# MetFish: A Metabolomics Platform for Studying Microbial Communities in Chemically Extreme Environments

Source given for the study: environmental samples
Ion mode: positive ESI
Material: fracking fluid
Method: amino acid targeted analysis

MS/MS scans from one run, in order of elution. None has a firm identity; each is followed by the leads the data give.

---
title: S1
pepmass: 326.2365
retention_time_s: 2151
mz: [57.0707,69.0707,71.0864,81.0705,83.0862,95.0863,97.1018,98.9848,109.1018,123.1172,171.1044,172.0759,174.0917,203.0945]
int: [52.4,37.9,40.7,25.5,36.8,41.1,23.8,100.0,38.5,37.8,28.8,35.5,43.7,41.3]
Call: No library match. Formula: undetermined. Low-mass fragments fit 123.1172 C9H15+, 109.1018 C8H13+, 97.1018 C7H13+, 95.0863 C7H11+, 83.0862 C6H11+, 81.0705 C6H9+, 71.0864 C5H11+, 69.0707 C5H9+, 57.0707 C4H9+.

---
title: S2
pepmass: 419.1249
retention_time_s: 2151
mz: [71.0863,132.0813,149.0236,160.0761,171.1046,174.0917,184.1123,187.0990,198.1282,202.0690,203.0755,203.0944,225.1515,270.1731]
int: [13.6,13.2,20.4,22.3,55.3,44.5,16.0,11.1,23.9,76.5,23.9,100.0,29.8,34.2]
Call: Ion formula probably C24H23N2OS2+. This ion alone may not settle the call.
Peaks:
  225.1515 C16H19N+•
  202.0690 C12H12NS+
  198.1282 C14H16N+
  184.1123 C13H14N+
  160.0761 C10H10NO+
  132.0813 C9H10N+
  71.0863 C5H11+

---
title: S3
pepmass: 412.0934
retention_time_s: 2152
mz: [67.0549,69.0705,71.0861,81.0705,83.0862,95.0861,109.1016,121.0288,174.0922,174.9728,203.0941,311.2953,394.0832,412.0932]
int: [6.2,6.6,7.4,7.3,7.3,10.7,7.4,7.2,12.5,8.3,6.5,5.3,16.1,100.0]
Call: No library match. Formula candidates: C23H14N3O5+ (score 0.89, explains 81%). If right, neutral C23H13N3O5, [M+H]+. Under C23H14N3O5+: fragments: 394.0832 C23H12N3O4+, 121.0288 C7H5O2+. Precursor loses H2O to 394.0832.

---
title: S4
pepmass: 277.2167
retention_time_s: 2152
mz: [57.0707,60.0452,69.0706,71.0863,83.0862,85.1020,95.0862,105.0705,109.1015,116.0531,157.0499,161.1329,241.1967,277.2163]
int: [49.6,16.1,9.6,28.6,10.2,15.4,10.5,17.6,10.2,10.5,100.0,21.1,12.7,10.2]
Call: Composition C18H29O2+; not identified further.
Peaks:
  277.2163 C18H29O2+ precursor
  241.1967 C18H25+ (2 H2O lost)
  161.1329 C12H17+
  109.1015 C8H13+
  105.0705 C8H9+
  95.0862 C7H11+
  85.1020 C6H13+
  83.0862 C6H11+
  71.0863 C5H11+
  69.0706 C5H9+
  57.0707 C4H9+

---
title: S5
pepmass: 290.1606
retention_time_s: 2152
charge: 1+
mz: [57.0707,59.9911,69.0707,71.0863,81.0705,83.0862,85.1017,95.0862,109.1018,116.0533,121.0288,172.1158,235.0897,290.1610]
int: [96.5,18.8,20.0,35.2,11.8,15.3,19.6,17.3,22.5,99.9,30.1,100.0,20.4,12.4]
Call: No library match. Formula candidates: C14H28NOS2+ (score 0.15, explains 80%). Low-mass fragments fit 109.1018 C8H13+, 95.0862 C7H11+, 85.1017 C6H13+, 83.0862 C6H11+, 81.0705 C6H9+, 71.0863 C5H11+, 69.0707 C5H9+, 57.0707 C4H9+.

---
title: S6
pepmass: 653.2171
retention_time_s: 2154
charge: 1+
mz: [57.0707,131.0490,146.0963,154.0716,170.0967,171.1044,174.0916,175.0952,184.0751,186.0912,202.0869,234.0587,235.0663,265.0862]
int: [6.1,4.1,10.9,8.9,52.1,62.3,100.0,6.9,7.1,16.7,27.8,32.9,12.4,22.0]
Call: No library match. Formula: undetermined. Low-mass fragments fit 57.0707 C4H9+.

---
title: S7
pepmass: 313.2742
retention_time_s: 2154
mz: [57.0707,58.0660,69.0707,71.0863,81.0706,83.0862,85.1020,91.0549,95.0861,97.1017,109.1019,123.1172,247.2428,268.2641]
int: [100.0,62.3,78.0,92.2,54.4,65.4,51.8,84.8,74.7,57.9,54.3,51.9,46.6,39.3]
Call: Likely formula C19H36O3 ([M+H]+, ion C19H37O3+).
Peaks:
  247.2428 C18H31+ (CH6O3 lost)
  123.1172 C9H15+
  109.1019 C8H13+
  97.1017 C7H13+
  95.0861 C7H11+
  91.0549 C7H7+
  85.1020 C6H13+
  83.0862 C6H11+
  81.0706 C6H9+
  71.0863 C5H11+
  69.0707 C5H9+
  57.0707 C4H9+

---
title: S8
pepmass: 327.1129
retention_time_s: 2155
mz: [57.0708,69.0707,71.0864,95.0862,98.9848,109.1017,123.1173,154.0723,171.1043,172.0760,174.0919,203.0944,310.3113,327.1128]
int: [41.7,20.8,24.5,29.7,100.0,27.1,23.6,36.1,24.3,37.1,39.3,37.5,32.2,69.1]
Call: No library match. Formula: undetermined. Low-mass fragments fit 123.1173 C9H15+, 109.1017 C8H13+, 95.0862 C7H11+, 71.0864 C5H11+, 69.0707 C5H9+, 57.0708 C4H9+.

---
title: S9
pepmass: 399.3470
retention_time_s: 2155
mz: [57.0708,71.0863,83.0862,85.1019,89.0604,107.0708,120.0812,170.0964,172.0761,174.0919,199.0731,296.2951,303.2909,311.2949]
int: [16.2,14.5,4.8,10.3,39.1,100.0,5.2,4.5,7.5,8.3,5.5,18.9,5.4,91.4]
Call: Likely formula C24H46O4 ([M+H]+, ion C24H47O4+).
Peaks:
  311.2949 C20H39O2+ (C4H8O2 lost)
  303.2909 C18H39O3+ (C6H8O lost)
  107.0708 C4H11O3+
  85.1019 C6H13+
  83.0862 C6H11+
  71.0863 C5H11+
  57.0708 C4H9+
Chance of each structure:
  Dilauroyl peroxide, CCCCCCCCCCCC(=O)OOC(=O)CCCCCCCCCCC as [M+H]+ (0.16)
  2-[2-(2-hydroxyethoxy)ethoxy]ethyl octadecanoate, CCCCCCCCCCCCCCCCCC(=O)OCCOCCOCCO as [M+H-H2O]+ (0.05)
  6-(16-methylheptadecoxy)-6-oxohexanoic acid, CC(C)CCCCCCCCCCCCCCCOC(=O)CCCCC(=O)O as [M+H]+ (0.03)
  not listed (0.76)

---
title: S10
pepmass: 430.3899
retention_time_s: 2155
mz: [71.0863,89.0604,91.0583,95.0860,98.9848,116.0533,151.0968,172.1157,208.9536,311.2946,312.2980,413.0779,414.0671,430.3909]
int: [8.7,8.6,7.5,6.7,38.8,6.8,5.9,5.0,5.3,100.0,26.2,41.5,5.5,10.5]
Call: Ion formula probably C25H52NO4+.

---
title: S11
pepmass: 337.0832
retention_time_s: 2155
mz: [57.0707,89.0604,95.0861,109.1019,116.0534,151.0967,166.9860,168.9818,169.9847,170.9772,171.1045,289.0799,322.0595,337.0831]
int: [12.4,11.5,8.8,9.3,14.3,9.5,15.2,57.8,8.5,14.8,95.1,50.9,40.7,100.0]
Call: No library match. Formula: undetermined. Precursor loses CH4S to 289.0799. Low-mass fragments fit 109.1019 C8H13+, 95.0861 C7H11+, 89.0604 C4H9O2+, 57.0707 C4H9+.

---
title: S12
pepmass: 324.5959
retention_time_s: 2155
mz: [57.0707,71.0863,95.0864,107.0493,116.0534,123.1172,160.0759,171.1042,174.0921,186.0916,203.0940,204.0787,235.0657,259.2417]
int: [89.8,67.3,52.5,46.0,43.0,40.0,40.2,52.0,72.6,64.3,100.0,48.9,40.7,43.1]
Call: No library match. Formula: undetermined. Low-mass fragments fit 123.1172 C9H15+, 95.0864 C7H11+, 71.0863 C5H11+, 57.0707 C4H9+.

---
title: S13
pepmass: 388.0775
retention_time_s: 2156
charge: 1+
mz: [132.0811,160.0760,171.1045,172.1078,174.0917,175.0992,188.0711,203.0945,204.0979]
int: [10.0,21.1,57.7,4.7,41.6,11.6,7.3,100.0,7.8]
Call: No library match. Formula candidates: C20H19ClNO3S+ (score 0.13, explains 81%). Low-mass fragments fit 132.0811 C9H10N+.

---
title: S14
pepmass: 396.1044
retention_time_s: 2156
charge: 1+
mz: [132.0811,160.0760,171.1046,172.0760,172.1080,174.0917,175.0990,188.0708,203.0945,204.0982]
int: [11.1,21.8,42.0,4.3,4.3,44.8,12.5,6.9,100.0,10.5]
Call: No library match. Formula candidates: C16H18N3O9+ (score 0.79, explains 85%). If right, neutral C16H17N3O9, [M+H]+. Under C16H18N3O9+: fragment formulas: 188.0708 C11H10NO2+, 172.0760 C11H10NO+, 160.0760 C10H10NO+, 132.0811 C9H10N+.

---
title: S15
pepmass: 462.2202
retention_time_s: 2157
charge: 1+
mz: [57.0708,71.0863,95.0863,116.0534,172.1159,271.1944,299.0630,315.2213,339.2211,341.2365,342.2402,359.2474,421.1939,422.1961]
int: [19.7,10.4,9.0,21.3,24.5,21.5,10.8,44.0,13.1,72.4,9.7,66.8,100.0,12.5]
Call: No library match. Formula: undetermined. Low-mass fragments fit 95.0863 C7H11+, 71.0863 C5H11+, 57.0708 C4H9+.

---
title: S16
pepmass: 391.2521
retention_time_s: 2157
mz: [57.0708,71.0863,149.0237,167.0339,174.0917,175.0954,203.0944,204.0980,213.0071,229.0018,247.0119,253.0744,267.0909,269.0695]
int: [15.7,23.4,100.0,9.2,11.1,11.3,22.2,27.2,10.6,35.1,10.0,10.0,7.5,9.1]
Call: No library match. Formula: undetermined. Low-mass fragments fit 71.0863 C5H11+, 57.0708 C4H9+.

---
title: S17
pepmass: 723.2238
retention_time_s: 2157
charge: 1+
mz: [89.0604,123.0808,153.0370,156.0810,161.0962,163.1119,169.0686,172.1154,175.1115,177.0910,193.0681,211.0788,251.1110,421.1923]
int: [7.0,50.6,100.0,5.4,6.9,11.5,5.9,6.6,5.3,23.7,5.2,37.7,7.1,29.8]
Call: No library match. Formula: undetermined. Low-mass fragments fit 156.0810 C11H10N+, 123.0808 C8H11O+, 89.0604 C4H9O2+.

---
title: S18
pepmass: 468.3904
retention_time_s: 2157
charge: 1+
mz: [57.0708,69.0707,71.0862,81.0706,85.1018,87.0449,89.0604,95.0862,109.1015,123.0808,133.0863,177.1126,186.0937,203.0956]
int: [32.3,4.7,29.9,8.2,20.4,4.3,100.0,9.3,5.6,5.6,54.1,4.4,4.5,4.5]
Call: Tentatively Hexaethylene glycol monododecyl ether, CCCCCCCCCCCCOCCOCCOCCOCCOCCOCCO or a related isomer (C24H50O7, [M+NH4]+). Class: Organooxygen compounds.
Peaks:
  123.0808 C8H11O+
  109.1015 C8H13+
  95.0862 C7H11+
  87.0449 C4H7O2+
  85.1018 C6H13+
  81.0706 C6H9+
  71.0862 C5H11+
  69.0707 C5H9+
  57.0708 C4H9+
Chance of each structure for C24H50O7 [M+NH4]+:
  Hexaethylene glycol monododecyl ether, CCCCCCCCCCCCOCCOCCOCCOCCOCCOCCO (0.33)
  not listed (0.67)

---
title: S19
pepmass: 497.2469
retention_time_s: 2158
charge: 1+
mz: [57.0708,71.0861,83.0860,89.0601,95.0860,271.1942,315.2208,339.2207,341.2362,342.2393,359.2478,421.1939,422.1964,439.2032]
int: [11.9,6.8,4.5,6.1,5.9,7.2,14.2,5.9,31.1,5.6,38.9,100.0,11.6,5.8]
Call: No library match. Formula: undetermined. Low-mass fragments fit 95.0860 C7H11+, 89.0601 C4H9O2+, 71.0861 C5H11+, 57.0708 C4H9+.

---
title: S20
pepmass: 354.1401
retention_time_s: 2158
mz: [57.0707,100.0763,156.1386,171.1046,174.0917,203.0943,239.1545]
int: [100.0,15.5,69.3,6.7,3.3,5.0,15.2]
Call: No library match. Formula candidates: C13H24NO10+ (score 0.82, explains 83%). Under C13H24NO10+: main product ions: 156.1386 C9H18NO+, 100.0763 C5H10NO+, 57.0707 C4H9+.

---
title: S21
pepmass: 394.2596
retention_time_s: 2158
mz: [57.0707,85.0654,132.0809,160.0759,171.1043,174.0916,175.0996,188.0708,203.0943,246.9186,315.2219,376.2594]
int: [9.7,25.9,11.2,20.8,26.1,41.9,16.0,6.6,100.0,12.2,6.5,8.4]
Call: Ion formula probably C22H36NO5+.
Peaks:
  203.0943 C12H13NO2+•
  188.0708 C11H10NO2+
  175.0996 C11H13NO+•
  160.0759 C10H10NO+
  132.0809 C9H10N+
  85.0654 C5H9O+
  57.0707 C4H9+

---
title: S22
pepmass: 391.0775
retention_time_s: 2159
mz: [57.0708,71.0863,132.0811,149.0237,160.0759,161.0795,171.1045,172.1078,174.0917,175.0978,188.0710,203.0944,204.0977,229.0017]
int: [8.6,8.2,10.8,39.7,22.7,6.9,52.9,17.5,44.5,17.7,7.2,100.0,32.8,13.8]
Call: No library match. Formula: undetermined. Low-mass fragments fit 132.0811 C9H10N+, 71.0863 C5H11+, 57.0708 C4H9+.

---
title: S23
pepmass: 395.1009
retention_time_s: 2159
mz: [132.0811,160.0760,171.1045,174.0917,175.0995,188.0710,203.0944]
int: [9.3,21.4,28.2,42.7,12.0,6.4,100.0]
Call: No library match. Formula candidates: C18H20ClN2O6+ (score 0.14, explains 85%). Low-mass fragments fit 132.0811 C9H10N+.

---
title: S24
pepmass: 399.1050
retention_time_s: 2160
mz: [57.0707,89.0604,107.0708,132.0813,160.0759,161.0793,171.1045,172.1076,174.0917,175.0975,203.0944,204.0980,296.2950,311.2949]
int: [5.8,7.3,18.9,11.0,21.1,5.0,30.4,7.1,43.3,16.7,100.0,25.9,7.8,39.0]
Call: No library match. Formula: undetermined. Low-mass fragments fit 132.0813 C9H10N+, 107.0708 C4H11O3+, 89.0604 C4H9O2+, 57.0707 C4H9+.

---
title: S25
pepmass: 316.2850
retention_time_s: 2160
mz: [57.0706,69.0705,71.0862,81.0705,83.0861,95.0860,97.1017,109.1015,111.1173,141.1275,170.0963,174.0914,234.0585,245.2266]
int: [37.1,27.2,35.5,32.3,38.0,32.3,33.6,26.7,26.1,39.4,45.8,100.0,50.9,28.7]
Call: Likely formula C18H34O3 ([M+NH4]+, ion C18H38NO3+).
Peaks:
  245.2266 C18H29+ (H9NO3 lost)
  141.1275 C9H17O+
  111.1173 C8H15+
  109.1015 C8H13+
  97.1017 C7H13+
  95.0860 C7H11+
  83.0861 C6H11+
  81.0705 C6H9+
  71.0862 C5H11+
  69.0705 C5H9+
  57.0706 C4H9+
Chance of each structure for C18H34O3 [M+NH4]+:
  10-Oxooctadecanoic acid, CCCCCCCCC(=O)CCCCCCCCC(=O)O (0.30)
  9-Oxooctadecanoic acid, CCCCCCCCCC(=O)CCCCCCCC(=O)O (0.04)
  12-Oxooctadecanoic acid, CCCCCCC(=O)CCCCCCCCCCC(=O)O (0.04)
  not listed (0.62)

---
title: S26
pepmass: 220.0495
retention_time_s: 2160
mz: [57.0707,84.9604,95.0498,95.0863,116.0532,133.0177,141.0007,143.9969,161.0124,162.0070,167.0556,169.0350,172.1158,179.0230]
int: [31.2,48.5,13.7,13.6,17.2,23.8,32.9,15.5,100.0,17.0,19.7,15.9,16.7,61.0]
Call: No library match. Formula: undetermined. Low-mass fragments fit 57.0707 C4H9+.

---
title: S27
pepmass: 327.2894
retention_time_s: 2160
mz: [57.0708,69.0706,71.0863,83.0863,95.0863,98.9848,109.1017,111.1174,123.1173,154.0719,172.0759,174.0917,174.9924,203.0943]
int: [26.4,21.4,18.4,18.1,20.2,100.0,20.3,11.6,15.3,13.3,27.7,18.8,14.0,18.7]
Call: Ion formula probably C20H39O3+.

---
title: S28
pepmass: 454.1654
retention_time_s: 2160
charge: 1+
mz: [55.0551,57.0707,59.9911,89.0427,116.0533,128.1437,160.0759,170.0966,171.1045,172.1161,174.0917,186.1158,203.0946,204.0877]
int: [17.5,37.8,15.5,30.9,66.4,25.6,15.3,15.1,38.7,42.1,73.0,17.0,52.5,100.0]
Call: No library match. Formula candidates: C20H28N3O7S+ (score 0.51, explains 94%). If right, neutral C20H27N3O7S, [M+H]+. Under C20H28N3O7S+: fragments: 204.0877 C8H14NO5+, 172.1161 C9H18NS+, 160.0759 C10H10NO+, 128.1437 C8H18N+, 116.0533 C5H10NS+, 89.0427 C4H9S+, 59.9911 CH2NS+, 57.0707 C4H9+, 55.0551 C4H7+.

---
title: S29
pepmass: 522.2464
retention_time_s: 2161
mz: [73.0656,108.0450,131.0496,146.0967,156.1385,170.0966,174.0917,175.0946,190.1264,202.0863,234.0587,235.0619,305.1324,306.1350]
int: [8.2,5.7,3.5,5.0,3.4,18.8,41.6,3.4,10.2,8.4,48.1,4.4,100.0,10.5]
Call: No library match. Formula candidates: C26H40N3O4S2+ (score 0.28, explains 94%). Low-mass fragments fit 108.0450 C6H6NO+, 73.0656 C4H9O+.
